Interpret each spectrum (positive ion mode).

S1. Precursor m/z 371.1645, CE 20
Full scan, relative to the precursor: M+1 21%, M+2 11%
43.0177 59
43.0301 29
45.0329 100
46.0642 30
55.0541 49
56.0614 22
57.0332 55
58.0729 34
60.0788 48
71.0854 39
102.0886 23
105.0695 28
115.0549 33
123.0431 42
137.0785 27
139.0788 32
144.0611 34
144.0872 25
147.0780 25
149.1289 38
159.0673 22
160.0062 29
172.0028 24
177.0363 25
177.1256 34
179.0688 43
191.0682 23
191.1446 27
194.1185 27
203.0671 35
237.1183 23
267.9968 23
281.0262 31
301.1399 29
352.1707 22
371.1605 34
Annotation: By mass alone: 71.0854 C5H11+, 60.0788 C3H10N+, 57.0332 C3H5O+, 55.0541 C4H7+, 46.0642 C2H8N+, 45.0329 C2H5O+, 43.0177 C2H3O+. Retention 507 s.

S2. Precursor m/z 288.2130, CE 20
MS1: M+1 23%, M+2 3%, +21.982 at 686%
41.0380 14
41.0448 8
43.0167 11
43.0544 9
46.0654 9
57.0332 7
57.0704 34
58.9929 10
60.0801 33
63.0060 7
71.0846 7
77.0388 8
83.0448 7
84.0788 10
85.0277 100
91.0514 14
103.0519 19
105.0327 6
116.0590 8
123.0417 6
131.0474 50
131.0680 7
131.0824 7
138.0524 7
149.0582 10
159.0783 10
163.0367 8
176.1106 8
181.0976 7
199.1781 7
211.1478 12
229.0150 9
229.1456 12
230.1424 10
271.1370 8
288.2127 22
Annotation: Tentative composition C15H30NO4+. (p = 0.77). Retention 506 s.
Peak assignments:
m/z 41.0380 C3H5+
m/z 43.0167 C2H3O+
m/z 43.0544 C3H7+
m/z 46.0654 C2H8N+
m/z 57.0332 C3H5O+
m/z 57.0704 C4H9+
m/z 60.0801 C3H10N+
m/z 63.0060 CH3O3+
m/z 71.0846 C5H11+
m/z 77.0388 C6H5+
m/z 84.0788 C5H10N+
m/z 85.0277 C4H5O2+
m/z 103.0519 C8H7+
m/z 105.0327 C7H5O+
m/z 123.0417 C7H7O2+
m/z 131.0474 C9H7O+
m/z 131.0680 C6H11O3+
m/z 138.0524 C7H8NO2+
m/z 149.0582 C9H9O2+
m/z 288.2127 C15H30NO4+ precursor

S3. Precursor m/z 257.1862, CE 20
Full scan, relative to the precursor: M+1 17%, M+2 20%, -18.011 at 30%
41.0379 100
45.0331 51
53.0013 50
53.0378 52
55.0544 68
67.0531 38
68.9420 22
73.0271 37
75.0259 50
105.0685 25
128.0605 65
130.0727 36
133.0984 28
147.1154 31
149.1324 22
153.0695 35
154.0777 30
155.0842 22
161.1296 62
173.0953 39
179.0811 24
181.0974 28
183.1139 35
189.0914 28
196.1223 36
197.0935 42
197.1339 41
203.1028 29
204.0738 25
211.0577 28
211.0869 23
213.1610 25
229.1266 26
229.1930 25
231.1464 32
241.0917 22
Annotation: Precursor loses CO to 229.1930. By mass alone: 149.1324 C11H17+, 73.0271 C3H5O2+, 55.0544 C4H7+, 45.0331 C2H5O+, 41.0379 C3H5+. Tentative formulas, best first: C18H25O+ (score 0.25, explains 62%). Retention 508 s.

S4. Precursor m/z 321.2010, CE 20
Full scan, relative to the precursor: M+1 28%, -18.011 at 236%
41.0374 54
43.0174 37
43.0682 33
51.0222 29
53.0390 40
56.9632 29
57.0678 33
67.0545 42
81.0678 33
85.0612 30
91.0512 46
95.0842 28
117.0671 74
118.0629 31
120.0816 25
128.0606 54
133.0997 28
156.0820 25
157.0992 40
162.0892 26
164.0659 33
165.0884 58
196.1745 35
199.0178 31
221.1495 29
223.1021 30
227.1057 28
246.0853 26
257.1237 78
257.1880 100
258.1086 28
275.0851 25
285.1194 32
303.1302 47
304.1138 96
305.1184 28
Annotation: Precursor loses CH2O2 + H2O to 257.1880. By mass alone: 67.0545 C5H7+, 57.0678 C4H9+, 53.0390 C4H5+, 43.0174 C2H3O+, 41.0374 C3H5+. Retention 507 s.

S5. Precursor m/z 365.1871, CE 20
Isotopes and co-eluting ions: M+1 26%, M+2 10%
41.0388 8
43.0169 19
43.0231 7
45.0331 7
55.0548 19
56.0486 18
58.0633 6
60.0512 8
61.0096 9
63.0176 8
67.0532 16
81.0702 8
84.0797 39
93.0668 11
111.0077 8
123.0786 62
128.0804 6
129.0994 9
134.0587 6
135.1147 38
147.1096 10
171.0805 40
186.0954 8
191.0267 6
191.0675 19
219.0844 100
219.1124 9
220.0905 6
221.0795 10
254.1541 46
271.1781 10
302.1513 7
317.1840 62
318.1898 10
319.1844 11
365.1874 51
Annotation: C16H33N2O3S2+; most likely C16H32N2O3S2 as [M+H]+. No structure assigned. This scan alone may not settle the call. (p = 0.72). Retention 508 s.
Ranked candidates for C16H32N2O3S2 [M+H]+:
CSCCC(CCCCC(=O)NCCCCC(N)C(=O)O)SC (in silico) (0.13)
other (0.87)
Peak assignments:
m/z 41.0388 C3H5+
m/z 43.0169 C2H3O+
m/z 45.0331 C2H5O+
m/z 55.0548 C4H7+
m/z 56.0486 C3H6N+
m/z 58.0633 C3H8N+
m/z 61.0096 C2H5S+
m/z 67.0532 C5H7+
m/z 81.0702 C6H9+
m/z 84.0797 C5H10N+
m/z 93.0668 C2H9N2O2+
m/z 111.0077 C5H3O3+
m/z 123.0786 C8H11O+
m/z 134.0587 C8H8NO+
m/z 135.1147 C10H15+
m/z 171.0805 C12H11O+
m/z 186.0954 C9H16NOS+
m/z 219.0844 C10H19OS2+
m/z 254.1541 C14H24NOS+
m/z 319.1844 C15H31N2OS2+
m/z 365.1874 C16H33N2O3S2+ precursor

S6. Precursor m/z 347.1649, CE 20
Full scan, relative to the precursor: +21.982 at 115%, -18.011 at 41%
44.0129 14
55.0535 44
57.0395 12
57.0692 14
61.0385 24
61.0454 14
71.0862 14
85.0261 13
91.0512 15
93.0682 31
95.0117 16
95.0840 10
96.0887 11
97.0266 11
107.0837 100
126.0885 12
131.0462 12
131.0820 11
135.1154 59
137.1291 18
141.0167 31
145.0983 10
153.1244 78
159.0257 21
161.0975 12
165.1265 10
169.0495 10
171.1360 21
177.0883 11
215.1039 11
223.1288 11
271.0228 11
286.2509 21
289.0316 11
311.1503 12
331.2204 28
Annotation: Tentative composition C16H27O8+. This scan alone may not settle the call. (p = 0.80). Retention 506 s.
Peak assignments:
m/z 55.0535 C4H7+
m/z 57.0692 C4H9+
m/z 71.0862 C5H11+
m/z 85.0261 C4H5O2+
m/z 93.0682 C7H9+
m/z 95.0117 C5H3O2+
m/z 95.0840 C7H11+
m/z 97.0266 C5H5O2+
m/z 107.0837 C8H11+
m/z 135.1154 C10H15+
m/z 141.0167 C6H5O4+
m/z 165.1265 C11H17O+
m/z 169.0495 C8H9O4+
m/z 171.1360 C10H19O2+
m/z 177.0883 C11H13O2+
m/z 215.1039 C14H15O2+
m/z 311.1503 C16H23O6+

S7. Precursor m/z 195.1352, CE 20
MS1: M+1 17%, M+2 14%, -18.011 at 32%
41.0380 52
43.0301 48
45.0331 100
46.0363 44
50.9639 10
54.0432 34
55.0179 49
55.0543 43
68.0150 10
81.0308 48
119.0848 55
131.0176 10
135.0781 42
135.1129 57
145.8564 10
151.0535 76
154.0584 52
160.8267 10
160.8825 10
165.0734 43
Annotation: Composition C12H19O2+; not identified further. This scan alone may not settle the call. Much of the strong signal is not assigned to this ion. Retention 506 s.

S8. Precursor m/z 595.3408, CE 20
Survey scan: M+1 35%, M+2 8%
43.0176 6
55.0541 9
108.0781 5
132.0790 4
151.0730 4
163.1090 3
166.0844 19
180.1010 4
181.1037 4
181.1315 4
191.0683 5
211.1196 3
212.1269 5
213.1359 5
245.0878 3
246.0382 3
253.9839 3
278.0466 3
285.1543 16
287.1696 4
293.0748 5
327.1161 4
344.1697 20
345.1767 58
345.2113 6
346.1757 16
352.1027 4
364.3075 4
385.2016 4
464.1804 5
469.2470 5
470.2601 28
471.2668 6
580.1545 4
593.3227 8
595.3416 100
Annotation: By mass alone: 55.0541 C4H7+, 43.0176 C2H3O+. Retention 507 s.

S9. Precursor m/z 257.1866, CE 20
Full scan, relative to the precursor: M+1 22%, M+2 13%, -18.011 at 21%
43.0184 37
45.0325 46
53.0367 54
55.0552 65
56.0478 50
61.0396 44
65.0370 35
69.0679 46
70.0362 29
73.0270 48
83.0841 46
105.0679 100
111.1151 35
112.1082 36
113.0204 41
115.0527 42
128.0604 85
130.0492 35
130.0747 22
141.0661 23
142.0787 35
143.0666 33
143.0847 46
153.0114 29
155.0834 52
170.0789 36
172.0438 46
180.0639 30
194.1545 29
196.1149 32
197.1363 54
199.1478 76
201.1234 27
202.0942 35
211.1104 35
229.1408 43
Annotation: Precursor loses C4H8 to 201.1234. By mass alone: 111.1151 C8H15+, 83.0841 C6H11+, 73.0270 C3H5O2+, 69.0679 C5H9+, 56.0478 C3H6N+, 55.0552 C4H7+, 45.0325 C2H5O+, 43.0184 C2H3O+. Retention 507 s.

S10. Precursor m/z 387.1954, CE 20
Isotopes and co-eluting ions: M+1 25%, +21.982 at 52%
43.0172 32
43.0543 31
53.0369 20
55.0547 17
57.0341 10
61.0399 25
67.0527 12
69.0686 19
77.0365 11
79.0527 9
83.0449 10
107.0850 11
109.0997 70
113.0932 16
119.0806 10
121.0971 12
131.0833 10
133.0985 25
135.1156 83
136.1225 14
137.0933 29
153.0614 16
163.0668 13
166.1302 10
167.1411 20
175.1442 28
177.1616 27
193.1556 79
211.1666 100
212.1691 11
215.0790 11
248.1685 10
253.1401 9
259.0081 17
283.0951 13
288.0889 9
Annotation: C19H31O8+; most likely C19H30O8 as [M+H]+. No structure assigned. This scan alone may not settle the call. (p = 0.86). Retention 508 s.
Peak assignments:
m/z 43.0172 C2H3O+
m/z 43.0543 C3H7+
m/z 53.0369 C4H5+
m/z 55.0547 C4H7+
m/z 57.0341 C3H5O+
m/z 67.0527 C5H7+
m/z 69.0686 C5H9+
m/z 77.0365 C6H5+
m/z 79.0527 C6H7+
m/z 107.0850 C8H11+
m/z 109.0997 C8H13+
m/z 131.0833 C10H11+
m/z 135.1156 C10H15+
m/z 167.1411 C11H19O+
m/z 177.1616 C13H21+
m/z 193.1556 C13H21O+
m/z 211.1666 C13H23O2+
m/z 253.1401 C14H21O4+

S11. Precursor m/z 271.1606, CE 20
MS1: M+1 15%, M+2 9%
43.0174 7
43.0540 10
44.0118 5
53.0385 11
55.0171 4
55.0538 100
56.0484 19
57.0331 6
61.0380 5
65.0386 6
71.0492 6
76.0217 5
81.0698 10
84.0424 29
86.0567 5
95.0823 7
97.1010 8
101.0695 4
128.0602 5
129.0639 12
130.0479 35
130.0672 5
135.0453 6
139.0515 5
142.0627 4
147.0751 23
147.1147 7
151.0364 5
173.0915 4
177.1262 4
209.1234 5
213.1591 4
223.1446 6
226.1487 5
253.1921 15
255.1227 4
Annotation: By mass alone: 97.1010 C7H13+, 57.0331 C3H5O+, 56.0484 C3H6N+, 55.0538 C4H7+, 43.0540 C3H7+, 43.0174 C2H3O+. Retention 507 s.

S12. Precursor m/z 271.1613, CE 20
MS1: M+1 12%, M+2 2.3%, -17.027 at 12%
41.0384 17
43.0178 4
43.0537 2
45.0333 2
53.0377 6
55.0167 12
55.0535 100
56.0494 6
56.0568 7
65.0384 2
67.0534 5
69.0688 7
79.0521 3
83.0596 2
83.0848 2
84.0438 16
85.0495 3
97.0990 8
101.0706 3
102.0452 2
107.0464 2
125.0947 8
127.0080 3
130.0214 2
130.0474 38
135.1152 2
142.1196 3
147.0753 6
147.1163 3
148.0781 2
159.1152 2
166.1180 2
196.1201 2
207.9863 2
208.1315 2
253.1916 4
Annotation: Tentatively the lipid FA 8:1 amide of glutamine (C13H22N2O4, [M+H]+). (p = 0.53). Retention 508 s.
Peak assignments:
m/z 41.0384 C3H5+
m/z 53.0377 C4H5+
m/z 55.0167 C3H3O+
m/z 55.0535 C4H7+
m/z 56.0494 C3H6N+
m/z 67.0534 C5H7+
m/z 69.0688 C5H9+
m/z 84.0438 C4H6NO+
m/z 97.0990 C7H13+
m/z 125.0947 C8H13O+
m/z 130.0474 C5H8NO3+
m/z 147.0753 C5H11N2O3+

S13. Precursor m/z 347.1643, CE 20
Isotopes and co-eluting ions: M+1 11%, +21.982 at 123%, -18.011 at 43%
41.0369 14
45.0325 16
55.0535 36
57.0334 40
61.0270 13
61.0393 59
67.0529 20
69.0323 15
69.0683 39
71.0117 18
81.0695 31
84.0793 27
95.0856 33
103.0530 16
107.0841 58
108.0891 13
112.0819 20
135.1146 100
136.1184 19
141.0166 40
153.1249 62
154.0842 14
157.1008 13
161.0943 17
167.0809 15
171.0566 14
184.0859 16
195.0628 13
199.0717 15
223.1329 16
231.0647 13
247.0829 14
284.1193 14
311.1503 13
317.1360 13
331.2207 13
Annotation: By mass alone: 157.1008 C12H13+, 95.0856 C7H11+, 84.0793 C5H10N+, 71.0117 C3H3O2+, 69.0683 C5H9+, 61.0270 C2H5O2+, 57.0334 C3H5O+, 55.0535 C4H7+, 45.0325 C2H5O+, 41.0369 C3H5+. Commonly read as 84.0793 (lysine or pipecolate immonium), though other structures fit. Tentative formulas, best first: C11H27N2O10+ (score 0.11, explains 85%). Retention 507 s.

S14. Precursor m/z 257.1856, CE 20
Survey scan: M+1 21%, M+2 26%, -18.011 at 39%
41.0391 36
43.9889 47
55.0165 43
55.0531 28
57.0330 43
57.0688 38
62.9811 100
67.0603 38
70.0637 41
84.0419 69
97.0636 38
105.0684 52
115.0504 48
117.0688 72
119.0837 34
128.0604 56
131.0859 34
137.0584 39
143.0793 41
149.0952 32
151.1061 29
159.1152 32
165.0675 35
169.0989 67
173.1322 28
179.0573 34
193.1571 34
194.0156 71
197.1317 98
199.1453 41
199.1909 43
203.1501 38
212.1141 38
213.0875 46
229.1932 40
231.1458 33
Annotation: Precursor loses CO to 229.1932. By mass alone: 70.0637 C4H8N+, 57.0688 C4H9+, 57.0330 C3H5O+, 55.0531 C4H7+, 55.0165 C3H3O+, 41.0391 C3H5+. Commonly read as 70.0637 (proline immonium), though other structures fit. Retention 506 s.

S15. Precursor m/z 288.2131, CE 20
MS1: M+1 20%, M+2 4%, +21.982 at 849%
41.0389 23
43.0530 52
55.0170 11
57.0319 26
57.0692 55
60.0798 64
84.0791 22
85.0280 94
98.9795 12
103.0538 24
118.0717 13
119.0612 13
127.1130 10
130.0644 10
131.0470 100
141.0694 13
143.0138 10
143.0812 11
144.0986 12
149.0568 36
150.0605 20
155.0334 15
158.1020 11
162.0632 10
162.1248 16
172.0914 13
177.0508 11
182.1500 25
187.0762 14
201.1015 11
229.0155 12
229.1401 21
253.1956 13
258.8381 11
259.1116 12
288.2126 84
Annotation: Tentative composition C15H30NO4+. (p = 0.60). Retention 507 s.
Peak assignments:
m/z 41.0389 C3H5+
m/z 43.0530 C3H7+
m/z 55.0170 C3H3O+
m/z 57.0319 C3H5O+
m/z 57.0692 C4H9+
m/z 60.0798 C3H10N+
m/z 84.0791 C5H10N+
m/z 85.0280 C4H5O2+
m/z 103.0538 C8H7+
m/z 127.1130 C8H15O+
m/z 130.0644 C9H8N+
m/z 131.0470 C9H7O+
m/z 141.0694 C11H9+
m/z 229.1401 C12H21O4+
m/z 288.2126 C15H30NO4+ precursor

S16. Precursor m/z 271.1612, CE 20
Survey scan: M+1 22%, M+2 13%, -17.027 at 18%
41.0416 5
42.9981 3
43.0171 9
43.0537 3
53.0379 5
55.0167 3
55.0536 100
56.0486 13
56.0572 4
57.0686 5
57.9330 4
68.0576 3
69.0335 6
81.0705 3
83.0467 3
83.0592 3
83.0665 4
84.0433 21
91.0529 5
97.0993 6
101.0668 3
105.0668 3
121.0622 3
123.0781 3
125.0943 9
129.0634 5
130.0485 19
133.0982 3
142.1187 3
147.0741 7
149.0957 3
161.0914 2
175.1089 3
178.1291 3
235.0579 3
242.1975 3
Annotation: Tentatively the lipid FA 8:1 amide of glutamine (C13H22N2O4, [M+H]+). (p = 0.52). Retention 507 s.
Peak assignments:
m/z 43.0171 C2H3O+
m/z 53.0379 C4H5+
m/z 55.0536 C4H7+
m/z 56.0486 C3H6N+
m/z 57.0686 C4H9+
m/z 69.0335 C4H5O+
m/z 84.0433 C4H6NO+
m/z 91.0529 C7H7+
m/z 97.0993 C7H13+
m/z 125.0943 C8H13O+
m/z 129.0634 C5H9N2O2+
m/z 130.0485 C5H8NO3+
m/z 147.0741 C5H11N2O3+

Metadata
Organism: Homo sapiens
Mass spectrometer: Bruker TIMS tof MS
This injection: extract: FASP filtrate; material: urine; sample source: Urine; chromatography: Reversed phase; Bruker Intensity Solo 1.8 C18-2 (2.1 × 100 mm 1.8 μm 90 Å); factor: Metabolite peak Area
Study: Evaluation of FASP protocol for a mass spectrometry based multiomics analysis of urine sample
